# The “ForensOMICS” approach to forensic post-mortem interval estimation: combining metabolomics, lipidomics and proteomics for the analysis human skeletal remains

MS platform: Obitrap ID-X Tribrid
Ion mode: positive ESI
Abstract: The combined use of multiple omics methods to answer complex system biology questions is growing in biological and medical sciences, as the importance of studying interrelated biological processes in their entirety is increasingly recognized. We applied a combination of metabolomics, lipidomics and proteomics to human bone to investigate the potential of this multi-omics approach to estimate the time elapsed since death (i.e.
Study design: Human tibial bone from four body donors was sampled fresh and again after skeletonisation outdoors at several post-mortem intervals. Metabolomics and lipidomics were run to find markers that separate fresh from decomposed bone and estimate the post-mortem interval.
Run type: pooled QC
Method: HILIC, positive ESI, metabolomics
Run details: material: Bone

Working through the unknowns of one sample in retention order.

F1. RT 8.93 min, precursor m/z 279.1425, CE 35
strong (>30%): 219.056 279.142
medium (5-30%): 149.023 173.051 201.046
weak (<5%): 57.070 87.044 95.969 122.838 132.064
The ion is C11H20N4NaO3+. Another ion of the same compound would help confirm this. The spectrum may be mixed.

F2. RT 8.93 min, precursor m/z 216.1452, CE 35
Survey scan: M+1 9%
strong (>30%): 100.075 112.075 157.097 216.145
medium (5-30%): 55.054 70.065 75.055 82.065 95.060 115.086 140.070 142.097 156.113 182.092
Likely NC(=O)CNC(=O)CCCCN=C(N)N (C8H17N5O2, [M+H]+). Likely class: Carboxylic acids and derivatives.
Assigned peaks: 55.054 = C4H7+ loss of C4H11N5O2; 70.065 = C4H8N+ loss of C4H10N4O2; 75.055 = C2H7N2O+ loss of C6H11N3O; 82.065 = C5H8N+ loss of C3H10N4O2; 95.060 = C5H7N2+ loss of C3H11N3O2; 100.075 = C5H10NO+ loss of C3H8N4O; 112.075 = C6H10NO+ loss of C2H8N4O; 115.086 = C5H11N2O+ loss of C3H7N3O; 142.097 = C6H12N3O+ loss of C2H6N2O; 156.113 = C7H14N3O+ loss of CH4N2O; 157.097 = C7H13N2O2+ loss of CH5N3; 216.145 = precursor
Ranked candidates for C8H17N5O2 [M+H]+: NC(=O)CNC(=O)CCCCN=C(N)N 71%; NCC(=O)NC(C=O)CCCN=C(N)N 5%; something else 24%

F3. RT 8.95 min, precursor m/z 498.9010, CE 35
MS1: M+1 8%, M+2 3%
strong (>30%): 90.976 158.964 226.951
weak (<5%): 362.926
Likely salt cluster ion: C7H3O10F6Na6+.

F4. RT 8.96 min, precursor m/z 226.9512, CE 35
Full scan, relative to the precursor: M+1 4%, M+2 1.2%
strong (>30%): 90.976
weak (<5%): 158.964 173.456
Likely salt cluster ion: C3H3O6Na4+.

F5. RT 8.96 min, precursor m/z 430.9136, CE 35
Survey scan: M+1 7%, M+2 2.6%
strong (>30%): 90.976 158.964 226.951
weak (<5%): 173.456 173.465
Likely salt cluster ion: C6H6O12Na7+.

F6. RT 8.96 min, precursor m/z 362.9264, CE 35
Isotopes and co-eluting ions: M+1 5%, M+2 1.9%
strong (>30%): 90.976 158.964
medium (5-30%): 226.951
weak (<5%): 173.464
Likely salt cluster ion: C5H5O10Na6+.

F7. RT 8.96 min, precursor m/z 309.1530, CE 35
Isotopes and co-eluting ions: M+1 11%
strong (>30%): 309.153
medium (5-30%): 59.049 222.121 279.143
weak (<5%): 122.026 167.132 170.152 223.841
C12H22N4NaO4+; most likely C12H22N4O4 as [M+Na]+. No structure assigned. A better scan would help confirm this.
Assigned peaks: 59.049 = C3H7O+; 222.121 = C9H17N3NaO2+ loss of C3H5NO2; 279.143 = C11H20N4NaO3+ loss of CH2O; 309.153 = precursor

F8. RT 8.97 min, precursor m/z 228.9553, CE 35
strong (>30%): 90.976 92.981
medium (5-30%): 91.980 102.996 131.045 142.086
Likely inorganic or metal-containing ion. A better scan would help confirm this.
